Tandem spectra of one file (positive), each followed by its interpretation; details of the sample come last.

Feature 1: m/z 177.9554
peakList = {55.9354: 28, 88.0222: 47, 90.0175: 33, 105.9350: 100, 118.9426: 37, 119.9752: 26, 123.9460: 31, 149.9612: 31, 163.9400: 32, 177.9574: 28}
Reads as inorganic or metal-containing ion. Retention time: 1399 s. Collision energy 30.

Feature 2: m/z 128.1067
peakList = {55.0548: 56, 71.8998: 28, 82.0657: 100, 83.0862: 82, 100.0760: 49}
Ion C7H14NO+, likely [M+H]+ of C7H13NO; structure open. Retention time: 1399 s. Collision energy 30.
Structure candidates for C7H13NO [M+H]+, most likely first: N-Cyclohexylformamide, O=CNC1CCCCC1 (30%) | Cyclohexanecarboxamide, NC(=O)C1CCCCC1 (4%) | something else (66%)
Peak assignments: 55.0548: C4H7+ loss of C3H7NO | 82.0657: C5H8N+ loss of C2H6O | 83.0862: C6H11+ loss of CH3NO | 100.0760: C5H10NO+ loss of C2H4

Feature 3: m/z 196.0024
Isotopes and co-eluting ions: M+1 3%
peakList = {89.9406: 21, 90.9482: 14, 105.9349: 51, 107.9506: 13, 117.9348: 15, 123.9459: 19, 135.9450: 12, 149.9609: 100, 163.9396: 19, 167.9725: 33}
Reads as inorganic or metal-containing ion. Retention time: 1401 s. Collision energy 30.

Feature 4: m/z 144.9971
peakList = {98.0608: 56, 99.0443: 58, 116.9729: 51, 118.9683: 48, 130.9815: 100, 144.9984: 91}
Reads as inorganic or metal-containing ion. Retention time: 1400 s. Collision energy 30.

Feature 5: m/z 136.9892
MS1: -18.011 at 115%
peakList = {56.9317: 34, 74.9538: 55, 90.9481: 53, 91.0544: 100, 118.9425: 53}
Reads as inorganic or metal-containing ion. Retention time: 1400 s. Collision energy 30.

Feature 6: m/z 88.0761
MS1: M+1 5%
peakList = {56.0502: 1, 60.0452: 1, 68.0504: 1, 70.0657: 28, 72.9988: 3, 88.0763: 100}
Ion formula C4H10NO+; adduct and structure open. Retention time: 1402 s. Collision energy 30.
Structure candidates, most likely first: Diethanolamine, OCCNCCO as [M+H-H2O]+ (28%) | 1,2-dimethylaziridin-2-ol, CN1CC1(C)O as [M+H]+ (5%) | 2-(1-Aziridinyl)ethanol, OCCN1CC1 as [M+H]+ (4%) | something else (63%)
Peak assignments: 70.0657: C4H8N+ loss of H2O | 88.0763: C4H10NO+ (precursor)

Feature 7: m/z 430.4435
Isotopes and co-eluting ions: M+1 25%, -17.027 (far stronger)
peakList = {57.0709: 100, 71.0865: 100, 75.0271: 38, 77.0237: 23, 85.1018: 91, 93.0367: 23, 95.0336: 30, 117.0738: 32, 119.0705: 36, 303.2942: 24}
Low-mass fragments fit 119.0705 C5H11O3+, 85.1018 C6H13+, 77.0237 C2H5O3+. Retention time: 1402 s. Collision energy 30.

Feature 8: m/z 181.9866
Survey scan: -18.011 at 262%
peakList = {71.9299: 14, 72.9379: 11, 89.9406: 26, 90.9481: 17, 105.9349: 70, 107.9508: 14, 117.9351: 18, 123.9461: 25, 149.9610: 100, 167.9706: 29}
Reads as inorganic or metal-containing ion. Retention time: 1399 s. Collision energy 30.

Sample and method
Source: Homo sapiens
Instrument: Agilent 6545 QTOF
Extract: 80% methanol
Material: breast cancer cells
Strain: MDA-MB-231
Genotype: control (empty vector)
This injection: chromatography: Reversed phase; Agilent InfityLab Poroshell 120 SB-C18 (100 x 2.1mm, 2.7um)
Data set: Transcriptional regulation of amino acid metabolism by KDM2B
